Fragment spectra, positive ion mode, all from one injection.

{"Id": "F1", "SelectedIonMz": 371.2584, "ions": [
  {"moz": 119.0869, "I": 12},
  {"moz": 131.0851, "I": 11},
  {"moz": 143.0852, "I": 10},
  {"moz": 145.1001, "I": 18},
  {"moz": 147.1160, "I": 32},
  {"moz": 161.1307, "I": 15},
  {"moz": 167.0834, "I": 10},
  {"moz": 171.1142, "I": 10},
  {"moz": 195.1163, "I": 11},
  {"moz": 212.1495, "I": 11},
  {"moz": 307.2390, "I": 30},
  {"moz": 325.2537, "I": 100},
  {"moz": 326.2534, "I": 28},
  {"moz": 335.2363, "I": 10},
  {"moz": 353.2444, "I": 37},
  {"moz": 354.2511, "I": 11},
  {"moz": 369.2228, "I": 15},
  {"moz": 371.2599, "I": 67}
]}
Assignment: Neutral losses: CH2O2 to 325.2537. Fragments with one fitting formula: 147.1160 C11H15+, 145.1001 C11H13+, 143.0852 C11H11+, 131.0851 C10H11+. No confident formula. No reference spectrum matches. RT 3.5 min.

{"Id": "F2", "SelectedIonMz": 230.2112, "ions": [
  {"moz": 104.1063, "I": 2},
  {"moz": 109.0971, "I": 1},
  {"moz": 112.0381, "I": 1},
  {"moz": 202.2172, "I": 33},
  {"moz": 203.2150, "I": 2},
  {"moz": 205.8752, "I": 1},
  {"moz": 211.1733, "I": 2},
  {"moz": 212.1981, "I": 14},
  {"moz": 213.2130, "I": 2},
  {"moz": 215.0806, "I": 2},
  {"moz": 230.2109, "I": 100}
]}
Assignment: Ion C13H28NO2+, likely [M+H]+ of C13H27NO2; structure open. A better scan would help confirm this. (p = 0.89). RT 3.5 min.
Peak formulas, by exact mass: 104.1063 C5H14NO+; 202.2172 C12H28NO+ (CO lost); 230.2109 C13H28NO2+ (precursor)

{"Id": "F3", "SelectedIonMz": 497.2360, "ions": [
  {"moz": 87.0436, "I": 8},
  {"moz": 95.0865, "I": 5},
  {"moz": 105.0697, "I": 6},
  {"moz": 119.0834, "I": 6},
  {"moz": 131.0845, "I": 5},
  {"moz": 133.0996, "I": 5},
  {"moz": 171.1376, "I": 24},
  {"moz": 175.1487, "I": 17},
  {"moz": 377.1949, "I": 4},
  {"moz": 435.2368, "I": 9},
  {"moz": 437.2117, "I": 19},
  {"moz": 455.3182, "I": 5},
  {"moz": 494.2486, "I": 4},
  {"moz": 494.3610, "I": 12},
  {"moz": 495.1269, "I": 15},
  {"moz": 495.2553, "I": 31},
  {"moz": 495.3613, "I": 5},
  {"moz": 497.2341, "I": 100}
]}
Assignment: Fragments with one fitting formula: 131.0845 C10H11+, 105.0697 C8H9+, 87.0436 C4H7O2+. No confident formula. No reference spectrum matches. RT 3.5 min.

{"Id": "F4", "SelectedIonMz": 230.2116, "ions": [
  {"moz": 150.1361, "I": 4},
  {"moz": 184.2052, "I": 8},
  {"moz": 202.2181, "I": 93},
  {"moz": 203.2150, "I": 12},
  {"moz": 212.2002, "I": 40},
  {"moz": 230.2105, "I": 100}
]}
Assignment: The ion is C13H28NO2+. A better scan would help confirm this. RT 3.6 min.

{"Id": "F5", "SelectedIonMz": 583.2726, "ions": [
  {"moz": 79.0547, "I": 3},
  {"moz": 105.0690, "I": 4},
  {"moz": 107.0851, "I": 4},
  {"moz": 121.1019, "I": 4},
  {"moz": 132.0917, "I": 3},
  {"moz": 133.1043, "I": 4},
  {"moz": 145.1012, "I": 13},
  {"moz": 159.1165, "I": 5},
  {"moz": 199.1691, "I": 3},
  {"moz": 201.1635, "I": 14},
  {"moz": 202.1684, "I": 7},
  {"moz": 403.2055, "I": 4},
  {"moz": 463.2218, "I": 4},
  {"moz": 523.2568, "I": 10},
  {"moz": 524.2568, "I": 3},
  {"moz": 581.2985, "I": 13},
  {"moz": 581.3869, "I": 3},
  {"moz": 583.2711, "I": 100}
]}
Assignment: Best ion formula, uncertain: C27H44NaO12+. A better scan would help confirm this. (p = 0.77). RT 3.6 min.
Peak formulas, by exact mass: 79.0547 C6H7+; 105.0690 C8H9+; 107.0851 C8H11+; 145.1012 C11H13+; 159.1165 C12H15+; 199.1691 C12H23O2+; 201.1635 C15H21+; 403.2055 C21H32NaO6+; 583.2711 C27H44NaO12+ (precursor)

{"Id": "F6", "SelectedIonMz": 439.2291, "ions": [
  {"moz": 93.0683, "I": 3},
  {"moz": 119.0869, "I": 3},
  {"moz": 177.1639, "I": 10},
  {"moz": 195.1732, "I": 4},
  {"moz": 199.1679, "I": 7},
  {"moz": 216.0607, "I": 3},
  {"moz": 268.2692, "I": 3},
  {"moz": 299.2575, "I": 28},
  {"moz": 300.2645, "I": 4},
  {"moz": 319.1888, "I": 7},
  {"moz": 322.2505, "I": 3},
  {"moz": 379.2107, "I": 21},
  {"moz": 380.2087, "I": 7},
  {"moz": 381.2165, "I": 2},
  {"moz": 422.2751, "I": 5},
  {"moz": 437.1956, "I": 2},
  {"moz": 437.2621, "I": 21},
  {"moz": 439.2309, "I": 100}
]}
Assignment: Best ion formula, uncertain: C21H36NaO8+. (p = 0.65). RT 3.8 min.
Peak formulas, by exact mass: 177.1639 C13H21+; 195.1732 C13H23O+; 199.1679 C12H23O2+; 299.2575 C18H35O3+; 379.2107 C21H31O6+ (H5NaO2 lost); 439.2309 C21H36NaO8+ (precursor)

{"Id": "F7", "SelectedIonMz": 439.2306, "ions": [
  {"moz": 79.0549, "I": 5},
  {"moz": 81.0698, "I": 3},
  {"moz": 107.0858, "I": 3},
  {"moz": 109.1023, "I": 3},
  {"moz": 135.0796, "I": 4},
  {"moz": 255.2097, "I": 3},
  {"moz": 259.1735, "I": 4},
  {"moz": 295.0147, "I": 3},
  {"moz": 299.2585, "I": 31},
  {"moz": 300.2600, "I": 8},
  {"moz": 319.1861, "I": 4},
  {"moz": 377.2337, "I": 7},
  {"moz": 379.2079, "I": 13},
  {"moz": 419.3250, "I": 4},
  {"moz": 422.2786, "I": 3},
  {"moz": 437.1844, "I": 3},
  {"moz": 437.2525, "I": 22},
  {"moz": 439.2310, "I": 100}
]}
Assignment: Ion C21H36NaO8+, likely [M+Na]+ of C21H36O8; structure open. Likely class: Carboxylic acids and derivatives. A better scan would help confirm this. (p = 0.90). RT 3.8 min.
Peak formulas, by exact mass: 79.0549 C6H7+; 81.0698 C6H9+; 107.0858 C8H11+; 135.0796 C9H11O+; 255.2097 C19H27+; 299.2585 C18H35O3+; 319.1861 C17H28NaO4+; 379.2079 C19H32NaO6+ (C2H4O2 lost); 439.2310 C21H36NaO8+ (precursor)

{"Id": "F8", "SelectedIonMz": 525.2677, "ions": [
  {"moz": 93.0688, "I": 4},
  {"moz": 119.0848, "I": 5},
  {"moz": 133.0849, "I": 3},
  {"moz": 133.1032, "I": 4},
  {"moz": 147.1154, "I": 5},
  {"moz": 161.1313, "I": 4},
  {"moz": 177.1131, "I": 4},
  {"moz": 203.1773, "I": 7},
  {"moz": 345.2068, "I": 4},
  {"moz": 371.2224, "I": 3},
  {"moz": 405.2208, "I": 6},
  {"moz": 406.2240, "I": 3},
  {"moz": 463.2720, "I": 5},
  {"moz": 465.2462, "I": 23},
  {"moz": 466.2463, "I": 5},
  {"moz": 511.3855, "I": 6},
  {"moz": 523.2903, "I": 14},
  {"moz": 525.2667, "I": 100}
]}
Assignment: Neutral losses: C2H4O2 to 465.2462. Fragments with one fitting formula: 161.1313 C12H17+, 119.0848 C9H11+, 93.0688 C7H9+. No confident formula. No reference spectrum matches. RT 3.8 min.

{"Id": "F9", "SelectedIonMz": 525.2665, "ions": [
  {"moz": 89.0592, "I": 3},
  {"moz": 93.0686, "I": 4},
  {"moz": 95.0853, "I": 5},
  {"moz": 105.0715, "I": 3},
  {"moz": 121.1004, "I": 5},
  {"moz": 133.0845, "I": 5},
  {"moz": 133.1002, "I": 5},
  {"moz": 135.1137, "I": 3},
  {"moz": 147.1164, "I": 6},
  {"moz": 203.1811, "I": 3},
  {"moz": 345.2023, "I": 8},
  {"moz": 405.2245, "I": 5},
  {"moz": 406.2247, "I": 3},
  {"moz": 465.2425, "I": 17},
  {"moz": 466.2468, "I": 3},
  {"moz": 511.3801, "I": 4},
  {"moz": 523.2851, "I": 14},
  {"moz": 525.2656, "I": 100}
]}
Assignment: Neutral losses: C2H4O2 to 465.2425, C6H12O6 to 345.2023. Fragments with one fitting formula: 147.1164 C11H15+, 133.1002 C10H13+, 121.1004 C9H13+, 95.0853 C7H11+, 89.0592 C4H9O2+. No confident formula. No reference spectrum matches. RT 3.8 min.

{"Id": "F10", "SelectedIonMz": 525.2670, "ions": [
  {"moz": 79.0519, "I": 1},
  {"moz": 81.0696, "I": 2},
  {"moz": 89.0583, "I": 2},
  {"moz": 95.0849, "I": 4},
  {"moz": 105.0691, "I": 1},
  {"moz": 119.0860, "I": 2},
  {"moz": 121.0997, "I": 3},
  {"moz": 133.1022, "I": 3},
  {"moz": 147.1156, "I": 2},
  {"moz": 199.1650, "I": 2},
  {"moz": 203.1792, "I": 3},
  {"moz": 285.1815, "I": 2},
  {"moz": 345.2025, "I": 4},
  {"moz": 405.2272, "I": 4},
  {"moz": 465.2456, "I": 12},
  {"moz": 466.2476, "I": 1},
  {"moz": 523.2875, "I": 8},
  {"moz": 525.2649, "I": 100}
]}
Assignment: Neutral losses: C2H4O2 to 465.2456, C6H12O6 to 345.2025. Fragments with one fitting formula: 147.1156 C11H15+, 119.0860 C9H11+, 105.0691 C8H9+, 95.0849 C7H11+, 89.0583 C4H9O2+, 81.0696 C6H9+. No confident formula. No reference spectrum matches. RT 3.9 min.

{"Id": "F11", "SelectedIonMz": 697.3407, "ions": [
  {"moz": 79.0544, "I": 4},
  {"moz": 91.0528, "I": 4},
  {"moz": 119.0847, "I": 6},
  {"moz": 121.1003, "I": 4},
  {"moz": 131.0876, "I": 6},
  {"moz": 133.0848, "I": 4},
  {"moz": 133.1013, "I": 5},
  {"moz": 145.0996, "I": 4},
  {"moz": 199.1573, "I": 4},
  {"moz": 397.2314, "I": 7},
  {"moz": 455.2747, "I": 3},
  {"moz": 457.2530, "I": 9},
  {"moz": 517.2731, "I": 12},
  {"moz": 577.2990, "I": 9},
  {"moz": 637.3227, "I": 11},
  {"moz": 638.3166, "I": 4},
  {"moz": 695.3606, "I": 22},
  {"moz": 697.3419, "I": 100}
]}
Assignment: Fragments with one fitting formula: 133.1013 C10H13+, 121.1003 C9H13+, 119.0847 C9H11+, 79.0544 C6H7+. No confident formula. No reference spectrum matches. RT 4.0 min.

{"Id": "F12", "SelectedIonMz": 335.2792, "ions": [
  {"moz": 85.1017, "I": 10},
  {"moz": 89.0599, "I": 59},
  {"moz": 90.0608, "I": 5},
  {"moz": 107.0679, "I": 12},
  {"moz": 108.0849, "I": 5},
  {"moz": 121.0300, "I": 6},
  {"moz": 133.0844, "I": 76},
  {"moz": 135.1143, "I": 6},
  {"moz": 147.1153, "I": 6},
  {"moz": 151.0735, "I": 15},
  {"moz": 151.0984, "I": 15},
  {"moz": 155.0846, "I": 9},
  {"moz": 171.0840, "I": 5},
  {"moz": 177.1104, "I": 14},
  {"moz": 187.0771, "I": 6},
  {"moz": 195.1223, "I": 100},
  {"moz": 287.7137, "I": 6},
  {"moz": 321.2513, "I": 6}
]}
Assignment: Ion C18H39O5+, likely [M+H]+ of C18H38O5; structure open. A better scan would help confirm this. (p = 0.74). RT 4.0 min.
Peak formulas, by exact mass: 85.1017 C6H13+; 147.1153 C11H15+; 195.1223 C8H19O5+
Candidates for C18H38O5 [M+H]+, with the chance of each: 2-[2-[2-(2-decoxyethoxy)ethoxy]ethoxy]ethanol, CCCCCCCCCCOCCOCCOCCOCCO, p=0.28; 2-[2-[2-[2-(3-methylnonoxy)ethoxy]ethoxy]ethoxy]ethanol, CCCCCCC(C)CCOCCOCCOCCOCCO, p=0.04; 2-[2-[2-[2-(2-methylnonoxy)ethoxy]ethoxy]ethoxy]ethanol, CCCCCCCC(C)COCCOCCOCCOCCO, p=0.04; 2-[2-[2-[2-(6-methylnonoxy)ethoxy]ethoxy]ethoxy]ethanol, CCCC(C)CCCCCOCCOCCOCCOCCO, p=0.03; other, p=0.61

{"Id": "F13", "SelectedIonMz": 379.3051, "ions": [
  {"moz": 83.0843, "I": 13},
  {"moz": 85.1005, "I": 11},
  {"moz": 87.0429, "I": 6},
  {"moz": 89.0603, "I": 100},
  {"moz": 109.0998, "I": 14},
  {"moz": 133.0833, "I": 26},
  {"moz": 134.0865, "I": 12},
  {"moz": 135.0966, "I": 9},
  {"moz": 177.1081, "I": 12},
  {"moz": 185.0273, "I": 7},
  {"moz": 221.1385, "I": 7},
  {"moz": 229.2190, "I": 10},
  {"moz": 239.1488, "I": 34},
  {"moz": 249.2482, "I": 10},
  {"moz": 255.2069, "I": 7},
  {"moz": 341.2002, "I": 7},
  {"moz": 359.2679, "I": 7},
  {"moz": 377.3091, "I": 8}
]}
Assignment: Best ion formula, uncertain: C20H43O6+. (p = 0.59). RT 4.0 min.
Peak formulas, by exact mass: 83.0843 C6H11+; 85.1005 C6H13+; 87.0429 C4H7O2+; 89.0603 C4H9O2+; 109.0998 C8H13+; 221.1385 C10H21O5+; 239.1488 C10H23O6+
Candidates for C20H42O6 [M+H]+, with the chance of each: 2-[2-[2-[2-(2-decoxyethoxy)ethoxy]ethoxy]ethoxy]ethanol, CCCCCCCCCCOCCOCCOCCOCCOCCO, p=0.39; CC(C)CCCCCCCOCCOCCOCCOCCOCCO, p=0.06; other, p=0.55

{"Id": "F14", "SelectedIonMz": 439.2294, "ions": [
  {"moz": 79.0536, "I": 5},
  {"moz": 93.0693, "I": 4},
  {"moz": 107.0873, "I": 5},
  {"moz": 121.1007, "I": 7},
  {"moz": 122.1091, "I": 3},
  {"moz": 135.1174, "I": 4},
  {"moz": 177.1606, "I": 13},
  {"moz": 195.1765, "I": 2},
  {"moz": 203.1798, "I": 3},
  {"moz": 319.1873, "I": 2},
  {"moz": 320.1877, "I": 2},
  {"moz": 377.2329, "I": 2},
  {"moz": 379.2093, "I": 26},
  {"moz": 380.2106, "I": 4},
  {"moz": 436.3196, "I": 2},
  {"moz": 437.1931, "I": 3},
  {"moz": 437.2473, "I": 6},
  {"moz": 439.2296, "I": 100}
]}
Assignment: Best ion formula, uncertain: C21H36NaO8+. (p = 0.80). RT 4.0 min.
Peak formulas, by exact mass: 79.0536 C6H7+; 93.0693 C7H9+; 121.1007 C9H13+; 135.1174 C10H15+; 203.1798 C15H23+; 439.2296 C21H36NaO8+ (precursor)

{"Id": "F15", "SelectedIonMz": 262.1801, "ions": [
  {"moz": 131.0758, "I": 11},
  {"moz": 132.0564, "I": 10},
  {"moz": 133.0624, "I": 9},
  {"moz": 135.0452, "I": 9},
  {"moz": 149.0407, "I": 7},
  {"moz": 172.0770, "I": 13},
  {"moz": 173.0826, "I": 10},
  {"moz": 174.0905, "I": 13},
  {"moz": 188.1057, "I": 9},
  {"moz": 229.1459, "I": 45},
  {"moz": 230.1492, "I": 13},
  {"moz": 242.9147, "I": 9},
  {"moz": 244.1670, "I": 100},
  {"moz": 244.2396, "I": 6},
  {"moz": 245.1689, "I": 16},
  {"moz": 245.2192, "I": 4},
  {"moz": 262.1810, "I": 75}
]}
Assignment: The ion is C16H24NO2+. A better scan would help confirm this. RT 4.0 min.

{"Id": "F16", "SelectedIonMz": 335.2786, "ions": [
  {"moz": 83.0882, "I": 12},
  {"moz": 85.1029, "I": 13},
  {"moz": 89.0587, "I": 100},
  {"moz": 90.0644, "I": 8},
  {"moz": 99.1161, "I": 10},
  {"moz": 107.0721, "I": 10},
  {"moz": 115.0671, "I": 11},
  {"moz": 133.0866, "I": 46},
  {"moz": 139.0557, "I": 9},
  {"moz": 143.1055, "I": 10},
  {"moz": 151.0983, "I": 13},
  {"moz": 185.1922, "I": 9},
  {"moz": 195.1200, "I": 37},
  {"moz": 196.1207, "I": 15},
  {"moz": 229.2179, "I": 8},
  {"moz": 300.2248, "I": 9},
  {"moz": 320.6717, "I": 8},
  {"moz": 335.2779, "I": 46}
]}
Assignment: Best ion formula, uncertain: C18H39O5+. A better scan would help confirm this. RT 4.0 min.

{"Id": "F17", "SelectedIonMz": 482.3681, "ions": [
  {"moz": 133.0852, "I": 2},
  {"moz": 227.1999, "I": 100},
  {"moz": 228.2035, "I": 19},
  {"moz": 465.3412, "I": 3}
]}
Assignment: [M+NH4]+ of C24H48O8; probably CCCCCCCCCCCC(=O)OCCOCCOCCOCCOCCOCCO or a near isomer. Likely class: Fatty Acyls. (p = 0.77). RT 4.4 min.
Peak formulas, by exact mass: 227.1999 C14H27O2+
Candidates for C24H48O8 [M+NH4]+, with the chance of each: CCCCCCCCCCCC(=O)OCCOCCOCCOCCOCCOCCO, p=0.77; other, p=0.23

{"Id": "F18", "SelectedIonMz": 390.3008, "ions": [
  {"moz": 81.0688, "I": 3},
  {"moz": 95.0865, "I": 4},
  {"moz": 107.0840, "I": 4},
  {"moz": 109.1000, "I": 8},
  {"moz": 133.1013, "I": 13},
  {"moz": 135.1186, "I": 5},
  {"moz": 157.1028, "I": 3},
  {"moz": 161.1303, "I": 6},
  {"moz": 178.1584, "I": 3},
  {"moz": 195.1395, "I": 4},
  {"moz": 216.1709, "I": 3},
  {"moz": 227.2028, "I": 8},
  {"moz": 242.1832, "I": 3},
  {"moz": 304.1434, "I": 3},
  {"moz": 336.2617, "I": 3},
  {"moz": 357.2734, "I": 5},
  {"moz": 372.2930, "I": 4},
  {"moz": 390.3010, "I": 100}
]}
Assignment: Best ion formula, uncertain: C24H40NO3+. RT 4.6 min.

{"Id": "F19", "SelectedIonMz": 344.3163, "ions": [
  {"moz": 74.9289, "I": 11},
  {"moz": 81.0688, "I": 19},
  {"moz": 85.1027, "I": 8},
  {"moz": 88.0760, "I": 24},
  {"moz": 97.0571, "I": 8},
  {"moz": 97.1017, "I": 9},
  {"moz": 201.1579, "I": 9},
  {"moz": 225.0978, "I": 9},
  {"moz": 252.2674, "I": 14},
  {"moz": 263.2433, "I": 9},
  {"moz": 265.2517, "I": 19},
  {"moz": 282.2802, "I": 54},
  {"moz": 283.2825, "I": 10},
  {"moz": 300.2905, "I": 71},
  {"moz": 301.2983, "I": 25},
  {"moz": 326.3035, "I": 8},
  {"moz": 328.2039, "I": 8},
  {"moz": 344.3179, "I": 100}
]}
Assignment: Neutral losses: H2O to 326.3035. Fragments with one fitting formula: 97.1017 C7H13+, 88.0760 C4H10NO+. No confident formula. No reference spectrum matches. RT 5.1 min.

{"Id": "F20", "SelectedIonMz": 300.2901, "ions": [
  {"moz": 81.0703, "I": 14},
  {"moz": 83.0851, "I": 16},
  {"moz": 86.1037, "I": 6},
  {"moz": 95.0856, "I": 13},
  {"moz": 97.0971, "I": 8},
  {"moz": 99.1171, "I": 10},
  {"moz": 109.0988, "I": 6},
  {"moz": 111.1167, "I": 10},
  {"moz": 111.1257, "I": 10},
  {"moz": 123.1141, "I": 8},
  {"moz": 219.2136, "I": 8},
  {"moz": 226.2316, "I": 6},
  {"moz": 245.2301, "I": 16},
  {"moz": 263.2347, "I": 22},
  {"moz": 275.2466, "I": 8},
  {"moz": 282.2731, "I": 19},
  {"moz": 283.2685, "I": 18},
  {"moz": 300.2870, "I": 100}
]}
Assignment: The ion is C18H38NO2+. May be an in-source fragment. RT 5.2 min.

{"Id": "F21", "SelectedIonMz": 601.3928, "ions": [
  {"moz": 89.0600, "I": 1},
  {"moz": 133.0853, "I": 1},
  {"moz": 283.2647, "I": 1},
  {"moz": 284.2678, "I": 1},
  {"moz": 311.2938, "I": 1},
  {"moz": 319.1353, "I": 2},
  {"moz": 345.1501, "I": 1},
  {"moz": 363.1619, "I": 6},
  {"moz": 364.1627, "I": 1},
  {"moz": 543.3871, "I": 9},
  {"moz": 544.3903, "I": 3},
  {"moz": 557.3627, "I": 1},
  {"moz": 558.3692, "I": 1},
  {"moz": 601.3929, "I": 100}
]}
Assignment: [M+Na]+ of C30H58O10; probably CCCCCCCCCCCCCCCC(=O)OCCOCCOCCOCCOCCOCCOCC(=O)O or a near isomer. (p = 0.74). RT 5.6 min.
Peak formulas, by exact mass: 89.0600 C4H9O2+; 133.0853 C6H13O3+; 311.2938 C20H39O2+; 319.1353 C12H24NaO8+; 345.1501 C14H26NaO8+; 557.3627 C28H54NaO9+ (C2H4O lost); 601.3929 C30H58NaO10+ (precursor)
Candidates for C30H58O10 [M+Na]+, with the chance of each: CCCCCCCCCCCCCCCC(=O)OCCOCCOCCOCCOCCOCCOCC(=O)O, p=0.74; other, p=0.26

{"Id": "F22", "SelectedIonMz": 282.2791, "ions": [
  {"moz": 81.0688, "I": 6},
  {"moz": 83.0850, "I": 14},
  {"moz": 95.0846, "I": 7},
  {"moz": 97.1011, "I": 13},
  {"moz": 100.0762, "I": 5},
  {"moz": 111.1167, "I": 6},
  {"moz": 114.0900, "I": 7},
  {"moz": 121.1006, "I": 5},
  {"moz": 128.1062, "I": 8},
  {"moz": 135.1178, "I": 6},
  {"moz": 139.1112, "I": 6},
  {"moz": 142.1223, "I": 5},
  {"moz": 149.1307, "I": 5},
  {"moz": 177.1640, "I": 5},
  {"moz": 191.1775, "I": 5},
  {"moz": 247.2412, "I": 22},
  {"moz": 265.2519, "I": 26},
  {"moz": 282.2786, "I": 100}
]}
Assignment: A weak lead: FA 18:1 amide, C18H35NO, [M+H]+. (p = 0.54). RT 5.8 min.
Peak formulas, by exact mass: 81.0688 C6H9+; 83.0850 C6H11+; 95.0846 C7H11+; 97.1011 C7H13+; 100.0762 C5H10NO+; 111.1167 C8H15+; 114.0900 C6H12NO+; 121.1006 C9H13+; 128.1062 C7H14NO+; 139.1112 C9H15O+; 142.1223 C8H16NO+; 247.2412 C18H31+ (H2O + NH3 lost); 265.2519 C18H33O+ (NH3 lost); 282.2786 C18H36NO+ (precursor)

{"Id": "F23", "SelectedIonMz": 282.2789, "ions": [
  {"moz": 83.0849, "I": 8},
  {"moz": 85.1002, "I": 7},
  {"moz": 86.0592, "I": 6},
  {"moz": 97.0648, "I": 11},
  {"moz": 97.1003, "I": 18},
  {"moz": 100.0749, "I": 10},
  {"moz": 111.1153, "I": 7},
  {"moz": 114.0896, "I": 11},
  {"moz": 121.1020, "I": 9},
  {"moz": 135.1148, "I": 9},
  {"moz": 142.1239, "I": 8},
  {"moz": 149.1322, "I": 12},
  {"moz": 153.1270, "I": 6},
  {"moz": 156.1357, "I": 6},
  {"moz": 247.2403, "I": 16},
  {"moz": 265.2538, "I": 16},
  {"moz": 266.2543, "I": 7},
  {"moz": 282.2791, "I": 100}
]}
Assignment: A weak lead: FA 18:1 amide, C18H35NO, [M+H]+. (p = 0.56). RT 5.9 min.
Peak formulas, by exact mass: 83.0849 C6H11+; 85.1002 C6H13+; 86.0592 C4H8NO+; 97.0648 C6H9O+; 97.1003 C7H13+; 100.0749 C5H10NO+; 149.1322 C11H17+; 153.1270 C10H17O+; 247.2403 C18H31+ (H2O + NH3 lost); 282.2791 C18H36NO+ (precursor)

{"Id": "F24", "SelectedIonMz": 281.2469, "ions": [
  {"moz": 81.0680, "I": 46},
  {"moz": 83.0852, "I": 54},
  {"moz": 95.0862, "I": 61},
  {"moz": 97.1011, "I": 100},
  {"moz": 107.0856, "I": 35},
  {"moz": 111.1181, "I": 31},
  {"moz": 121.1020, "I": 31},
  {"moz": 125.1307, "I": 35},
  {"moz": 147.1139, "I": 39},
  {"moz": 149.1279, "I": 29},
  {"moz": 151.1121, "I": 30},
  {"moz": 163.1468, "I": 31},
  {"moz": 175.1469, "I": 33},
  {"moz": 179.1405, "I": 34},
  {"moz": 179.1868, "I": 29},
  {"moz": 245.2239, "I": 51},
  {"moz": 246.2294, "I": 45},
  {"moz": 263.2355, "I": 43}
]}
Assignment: The ion is C18H33O2+. A better scan would help confirm this. RT 6.0 min.

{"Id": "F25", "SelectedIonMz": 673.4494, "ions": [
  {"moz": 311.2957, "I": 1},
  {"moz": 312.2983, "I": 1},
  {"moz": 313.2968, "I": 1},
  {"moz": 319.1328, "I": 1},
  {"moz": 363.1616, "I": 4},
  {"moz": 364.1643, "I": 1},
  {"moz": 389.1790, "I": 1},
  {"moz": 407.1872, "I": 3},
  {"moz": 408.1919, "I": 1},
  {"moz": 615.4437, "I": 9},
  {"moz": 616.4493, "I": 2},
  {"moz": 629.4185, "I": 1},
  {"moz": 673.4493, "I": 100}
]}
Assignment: [M+Na]+ of C34H66O11; probably CCCCCCCCCCCCCCCCCC(=O)OCCOCCOCCOCCOCCOCCOCCOCC(=O)O or a near isomer. (p = 0.74). RT 6.2 min.
Peak formulas, by exact mass: 389.1790 C16H30NaO9+; 629.4185 C32H62NaO10+ (C2H4O lost); 673.4493 C34H66NaO11+ (precursor)
Candidates for C34H66O11 [M+Na]+, with the chance of each: CCCCCCCCCCCCCCCCCC(=O)OCCOCCOCCOCCOCCOCCOCCOCC(=O)O, p=0.74; other, p=0.26

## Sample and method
Organism or sample type: Homo sapiens
MS platform: maXis
Run details: method: maXis QTOF LC-MS
Data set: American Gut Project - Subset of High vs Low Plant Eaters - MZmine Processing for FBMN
